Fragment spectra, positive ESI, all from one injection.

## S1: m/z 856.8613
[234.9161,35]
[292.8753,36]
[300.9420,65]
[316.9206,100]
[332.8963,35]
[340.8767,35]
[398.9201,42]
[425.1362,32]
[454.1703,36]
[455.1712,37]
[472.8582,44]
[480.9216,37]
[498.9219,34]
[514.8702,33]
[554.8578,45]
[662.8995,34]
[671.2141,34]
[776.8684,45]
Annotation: Not annotated. It comes off at 0.5 min.

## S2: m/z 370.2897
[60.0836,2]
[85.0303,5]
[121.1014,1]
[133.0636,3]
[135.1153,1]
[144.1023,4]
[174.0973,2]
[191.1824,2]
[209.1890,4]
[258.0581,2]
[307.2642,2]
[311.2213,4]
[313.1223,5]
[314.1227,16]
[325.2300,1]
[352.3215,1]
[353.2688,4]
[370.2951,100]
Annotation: Fragments with one fitting formula: 144.1023 C7H14NO2+, 121.1014 C9H13+. It comes off at 0.9 min.

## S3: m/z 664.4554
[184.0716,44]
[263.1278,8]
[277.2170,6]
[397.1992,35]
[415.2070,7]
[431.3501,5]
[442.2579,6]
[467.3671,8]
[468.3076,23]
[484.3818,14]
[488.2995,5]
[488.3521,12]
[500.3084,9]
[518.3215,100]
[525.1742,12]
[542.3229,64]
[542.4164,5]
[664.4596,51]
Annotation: Candidate ion formulas, none certain: C34H67NO9P+ 0.28. It comes off at 1.2 min.

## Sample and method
Organism: Homo sapiens
Study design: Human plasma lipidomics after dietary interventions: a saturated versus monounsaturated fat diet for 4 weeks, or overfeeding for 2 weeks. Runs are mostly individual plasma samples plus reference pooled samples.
Material: plasma
Title: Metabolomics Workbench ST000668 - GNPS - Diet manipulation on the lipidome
